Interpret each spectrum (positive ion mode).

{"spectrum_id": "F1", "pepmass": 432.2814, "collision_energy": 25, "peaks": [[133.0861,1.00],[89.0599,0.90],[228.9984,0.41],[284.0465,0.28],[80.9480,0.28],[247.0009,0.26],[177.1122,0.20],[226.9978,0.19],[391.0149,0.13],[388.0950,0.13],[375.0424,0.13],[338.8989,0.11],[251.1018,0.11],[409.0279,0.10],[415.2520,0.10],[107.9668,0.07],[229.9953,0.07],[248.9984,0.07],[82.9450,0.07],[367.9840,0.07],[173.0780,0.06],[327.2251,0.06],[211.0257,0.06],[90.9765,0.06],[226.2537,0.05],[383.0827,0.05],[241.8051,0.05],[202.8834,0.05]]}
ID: Composition C18H42NO10+; not identified further. This scan alone may not settle the call.

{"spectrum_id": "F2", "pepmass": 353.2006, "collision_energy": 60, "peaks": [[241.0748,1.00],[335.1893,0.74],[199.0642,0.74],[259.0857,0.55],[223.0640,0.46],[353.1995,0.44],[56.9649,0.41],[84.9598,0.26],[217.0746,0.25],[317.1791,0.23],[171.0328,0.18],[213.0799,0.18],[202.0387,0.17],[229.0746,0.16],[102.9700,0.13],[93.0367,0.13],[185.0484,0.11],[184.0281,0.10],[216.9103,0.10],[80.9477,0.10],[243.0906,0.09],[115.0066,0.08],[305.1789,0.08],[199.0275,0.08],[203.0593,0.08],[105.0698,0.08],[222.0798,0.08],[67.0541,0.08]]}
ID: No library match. Formula candidates: C16H33O6S+, score 0.44. Precursor loses H2O to 335.1893, 2 H2O to 317.1791. Fragments with one fitting formula: 105.0698 C8H9+, 67.0541 C5H7+.

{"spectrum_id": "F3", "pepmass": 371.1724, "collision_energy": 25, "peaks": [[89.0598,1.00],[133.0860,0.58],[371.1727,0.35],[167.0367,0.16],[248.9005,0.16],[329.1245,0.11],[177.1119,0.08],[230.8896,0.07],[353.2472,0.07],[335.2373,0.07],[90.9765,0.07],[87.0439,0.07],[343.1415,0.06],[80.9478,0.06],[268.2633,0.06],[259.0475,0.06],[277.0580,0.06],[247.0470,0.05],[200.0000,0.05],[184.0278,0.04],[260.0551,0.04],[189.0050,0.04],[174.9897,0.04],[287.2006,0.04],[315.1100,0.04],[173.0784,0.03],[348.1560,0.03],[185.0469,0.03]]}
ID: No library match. Formula candidates: C19H23N4O4+, score 0.12. Precursor loses C3H6 to 329.1245. Fragments with one fitting formula: 133.0860 C6H13O3+, 89.0598 C4H9O2+, 87.0439 C4H7O2+. Often a marker: 133.0860 (polyethylene glycol unit), 89.0598 (polyethylene glycol unit); isomers are possible.

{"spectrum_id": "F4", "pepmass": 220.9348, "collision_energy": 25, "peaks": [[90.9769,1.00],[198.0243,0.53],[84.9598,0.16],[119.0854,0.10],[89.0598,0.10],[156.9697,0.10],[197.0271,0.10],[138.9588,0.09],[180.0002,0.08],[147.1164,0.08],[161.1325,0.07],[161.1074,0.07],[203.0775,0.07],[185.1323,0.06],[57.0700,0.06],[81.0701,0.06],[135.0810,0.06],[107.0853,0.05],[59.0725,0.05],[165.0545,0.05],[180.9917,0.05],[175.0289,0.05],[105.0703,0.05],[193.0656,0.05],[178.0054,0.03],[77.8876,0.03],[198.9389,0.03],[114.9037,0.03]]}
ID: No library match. Formula: undetermined.

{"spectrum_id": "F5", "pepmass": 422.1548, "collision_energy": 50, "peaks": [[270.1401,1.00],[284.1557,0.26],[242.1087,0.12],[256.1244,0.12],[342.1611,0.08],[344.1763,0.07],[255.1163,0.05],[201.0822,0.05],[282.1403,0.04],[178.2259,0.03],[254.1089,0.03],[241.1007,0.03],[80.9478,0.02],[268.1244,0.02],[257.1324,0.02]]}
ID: [M+H]+ of C20H24FN3O4S; a weak lead is CC(C)c1nc(N(C)S(C)(=O)=O)nc(-c2ccc(F)cc2)c1C=CC1OCCO1 or something close to it. Confidence 0.52.
Peak formulas, by exact mass: 201.0822: C12H10FN2+; 242.1087: C14H13FN3+ loss of C6H12O4S; 255.1163: C12H19N2O2S+ loss of C8H6FNO2; 256.1244: C15H15FN3+ loss of C5H10O4S; 270.1401: C16H17FN3+ loss of C4H8O4S; 282.1403: C17H17FN3+ loss of C3H8O4S; 284.1557: C17H19FN3+ loss of C3H6O4S; 342.1611: C19H21FN3O2+ loss of CH4O2S

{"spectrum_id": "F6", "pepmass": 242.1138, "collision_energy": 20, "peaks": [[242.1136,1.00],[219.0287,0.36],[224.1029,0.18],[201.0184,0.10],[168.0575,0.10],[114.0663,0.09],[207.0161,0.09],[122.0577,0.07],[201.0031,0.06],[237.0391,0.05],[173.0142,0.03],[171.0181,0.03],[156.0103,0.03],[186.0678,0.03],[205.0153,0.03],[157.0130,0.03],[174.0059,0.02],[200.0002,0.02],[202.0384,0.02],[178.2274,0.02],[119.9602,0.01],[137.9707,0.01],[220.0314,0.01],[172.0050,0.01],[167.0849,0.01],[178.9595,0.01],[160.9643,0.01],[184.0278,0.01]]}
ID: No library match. Formula: undetermined. Precursor loses H2O to 224.1029. Fragments with one fitting formula: 114.0663 C4H8N3O+.

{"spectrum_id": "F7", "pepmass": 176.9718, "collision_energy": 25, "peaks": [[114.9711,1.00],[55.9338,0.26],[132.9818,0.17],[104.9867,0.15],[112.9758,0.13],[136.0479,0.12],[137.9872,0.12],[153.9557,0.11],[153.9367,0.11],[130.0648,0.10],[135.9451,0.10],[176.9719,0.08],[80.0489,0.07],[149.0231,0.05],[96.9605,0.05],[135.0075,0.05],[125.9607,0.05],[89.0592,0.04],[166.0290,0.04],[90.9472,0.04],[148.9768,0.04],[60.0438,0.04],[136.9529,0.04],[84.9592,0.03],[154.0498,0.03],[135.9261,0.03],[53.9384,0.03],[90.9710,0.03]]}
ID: Likely inorganic or metal-containing ion. Confidence 0.80.

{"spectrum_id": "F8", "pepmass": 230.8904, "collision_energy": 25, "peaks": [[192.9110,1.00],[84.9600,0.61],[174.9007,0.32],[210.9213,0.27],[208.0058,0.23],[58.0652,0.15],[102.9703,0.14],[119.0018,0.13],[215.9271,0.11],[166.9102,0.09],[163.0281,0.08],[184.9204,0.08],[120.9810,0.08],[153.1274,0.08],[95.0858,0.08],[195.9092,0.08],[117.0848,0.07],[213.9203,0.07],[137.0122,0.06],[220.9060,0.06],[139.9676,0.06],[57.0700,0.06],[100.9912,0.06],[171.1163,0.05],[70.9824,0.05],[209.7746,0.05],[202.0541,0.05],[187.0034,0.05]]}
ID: Likely inorganic or metal-containing ion. Confidence 0.80.

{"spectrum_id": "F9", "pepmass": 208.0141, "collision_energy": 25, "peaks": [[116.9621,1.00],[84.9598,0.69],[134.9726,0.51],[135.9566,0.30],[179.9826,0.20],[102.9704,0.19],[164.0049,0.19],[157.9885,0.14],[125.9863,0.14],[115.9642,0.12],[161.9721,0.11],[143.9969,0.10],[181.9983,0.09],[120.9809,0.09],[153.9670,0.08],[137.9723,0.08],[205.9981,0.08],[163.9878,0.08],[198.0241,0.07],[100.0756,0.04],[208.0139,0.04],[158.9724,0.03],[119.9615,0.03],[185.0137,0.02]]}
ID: Likely inorganic or metal-containing ion. This scan alone may not settle the call. Confidence 0.78.

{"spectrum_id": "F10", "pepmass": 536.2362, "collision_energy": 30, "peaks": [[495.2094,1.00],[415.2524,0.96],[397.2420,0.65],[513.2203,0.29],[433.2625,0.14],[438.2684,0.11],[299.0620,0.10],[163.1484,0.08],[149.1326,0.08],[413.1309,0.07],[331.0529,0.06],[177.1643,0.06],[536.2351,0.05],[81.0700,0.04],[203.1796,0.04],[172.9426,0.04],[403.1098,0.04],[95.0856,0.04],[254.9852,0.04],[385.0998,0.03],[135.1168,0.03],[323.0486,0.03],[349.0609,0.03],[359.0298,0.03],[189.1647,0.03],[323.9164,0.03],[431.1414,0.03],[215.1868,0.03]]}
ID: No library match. Formula: undetermined. Fragments with one fitting formula: 163.1484 C12H19+, 149.1326 C11H17+.

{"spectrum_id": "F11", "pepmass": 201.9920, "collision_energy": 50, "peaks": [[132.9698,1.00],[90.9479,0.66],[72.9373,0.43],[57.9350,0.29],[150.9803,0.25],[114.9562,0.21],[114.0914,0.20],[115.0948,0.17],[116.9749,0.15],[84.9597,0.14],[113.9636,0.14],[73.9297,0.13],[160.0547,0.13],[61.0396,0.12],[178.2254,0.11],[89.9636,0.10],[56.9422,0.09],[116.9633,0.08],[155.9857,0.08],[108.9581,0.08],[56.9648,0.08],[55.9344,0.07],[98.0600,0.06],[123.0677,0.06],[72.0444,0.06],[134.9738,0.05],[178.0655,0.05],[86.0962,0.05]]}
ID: Likely inorganic or metal-containing ion. Confidence 0.80.

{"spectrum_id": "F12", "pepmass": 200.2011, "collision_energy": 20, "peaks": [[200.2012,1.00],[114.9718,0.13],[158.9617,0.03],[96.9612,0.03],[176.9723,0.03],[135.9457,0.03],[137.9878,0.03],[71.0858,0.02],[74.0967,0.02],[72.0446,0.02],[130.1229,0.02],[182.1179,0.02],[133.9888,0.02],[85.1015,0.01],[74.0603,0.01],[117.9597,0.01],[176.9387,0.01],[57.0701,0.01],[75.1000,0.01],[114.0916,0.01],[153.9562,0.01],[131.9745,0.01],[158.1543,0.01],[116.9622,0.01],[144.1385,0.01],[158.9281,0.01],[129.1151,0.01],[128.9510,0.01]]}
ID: Tentative composition C12H26NO+.

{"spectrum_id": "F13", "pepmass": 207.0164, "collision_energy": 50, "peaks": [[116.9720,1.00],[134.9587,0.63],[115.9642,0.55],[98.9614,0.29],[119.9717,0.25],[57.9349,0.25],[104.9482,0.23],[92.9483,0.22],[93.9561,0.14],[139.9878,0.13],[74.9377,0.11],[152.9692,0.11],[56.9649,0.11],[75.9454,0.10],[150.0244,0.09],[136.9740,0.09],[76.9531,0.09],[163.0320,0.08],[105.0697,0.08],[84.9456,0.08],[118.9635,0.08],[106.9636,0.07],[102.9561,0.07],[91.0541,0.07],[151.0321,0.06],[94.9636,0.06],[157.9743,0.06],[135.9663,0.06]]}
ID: Likely inorganic or metal-containing ion. Confidence 0.80.

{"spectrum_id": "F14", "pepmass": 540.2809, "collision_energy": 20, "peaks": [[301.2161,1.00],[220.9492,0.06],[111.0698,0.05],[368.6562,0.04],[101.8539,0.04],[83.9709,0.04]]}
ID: Tentative composition C27H42NO10+. Confidence 0.65.
Peak formulas, by exact mass: 301.2161: C20H29O2+

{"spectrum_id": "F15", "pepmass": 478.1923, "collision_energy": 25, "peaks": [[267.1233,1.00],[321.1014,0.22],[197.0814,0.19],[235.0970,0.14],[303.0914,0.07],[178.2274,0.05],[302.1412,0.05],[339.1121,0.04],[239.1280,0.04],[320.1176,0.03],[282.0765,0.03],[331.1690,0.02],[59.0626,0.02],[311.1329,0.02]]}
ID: C20H32NO12+; most likely C20H28O12 as [M+NH4]+. No structure assigned. Confidence 0.87.
Peak formulas, by exact mass: 197.0814: C10H13O4+; 235.0970: C13H15O4+; 239.1280: C13H19O4+; 267.1233: C14H19O5+

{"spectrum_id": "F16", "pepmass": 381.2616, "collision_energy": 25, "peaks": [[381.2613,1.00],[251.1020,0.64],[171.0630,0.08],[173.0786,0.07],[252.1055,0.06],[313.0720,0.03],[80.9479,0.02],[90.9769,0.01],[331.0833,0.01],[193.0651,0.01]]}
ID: Tentative composition C20H38NaO5+. This ion alone may not settle the call.

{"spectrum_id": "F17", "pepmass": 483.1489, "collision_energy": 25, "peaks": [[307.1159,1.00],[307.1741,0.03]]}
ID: C20H28NaO12+; most likely C20H28O12 as [M+Na]+. No structure assigned. This ion alone may not settle the call. Confidence 0.86.
Peak formulas, by exact mass: 307.1159: C14H20NaO6+ loss of C6H8O6

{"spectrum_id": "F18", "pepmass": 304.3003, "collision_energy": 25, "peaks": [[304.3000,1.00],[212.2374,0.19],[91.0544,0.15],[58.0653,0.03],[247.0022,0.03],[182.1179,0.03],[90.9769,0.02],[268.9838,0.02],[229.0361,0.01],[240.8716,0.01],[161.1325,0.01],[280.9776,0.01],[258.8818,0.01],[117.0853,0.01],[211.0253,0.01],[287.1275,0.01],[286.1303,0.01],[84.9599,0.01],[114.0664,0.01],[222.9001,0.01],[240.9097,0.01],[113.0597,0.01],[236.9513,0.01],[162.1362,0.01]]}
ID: Tentative composition C21H38N+. This scan alone may not settle the call. Confidence 0.88.
Peak formulas, by exact mass: 58.0653: C3H8N+; 91.0544: C7H7+; 161.1325: C12H17+ loss of C9H21N; 212.2374: C14H30N+ loss of C7H8; 304.3000: precursor

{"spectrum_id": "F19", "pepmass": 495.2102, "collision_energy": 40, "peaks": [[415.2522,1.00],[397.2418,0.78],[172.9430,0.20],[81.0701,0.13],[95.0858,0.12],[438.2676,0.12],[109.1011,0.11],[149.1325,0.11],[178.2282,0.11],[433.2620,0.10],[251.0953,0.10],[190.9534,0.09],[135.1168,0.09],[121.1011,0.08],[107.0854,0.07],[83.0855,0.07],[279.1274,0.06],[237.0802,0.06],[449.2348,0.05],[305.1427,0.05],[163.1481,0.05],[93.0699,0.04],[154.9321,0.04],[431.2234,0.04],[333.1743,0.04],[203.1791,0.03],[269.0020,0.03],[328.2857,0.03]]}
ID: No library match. Formula: undetermined. Fragments with one fitting formula: 149.1325 C11H17+, 135.1168 C10H15+, 121.1011 C9H13+, 109.1011 C8H13+, 107.0854 C8H11+, 95.0858 C7H11+, 83.0855 C6H11+, 81.0701 C6H9+.

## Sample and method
Source given for the study: Homo sapiens
Study: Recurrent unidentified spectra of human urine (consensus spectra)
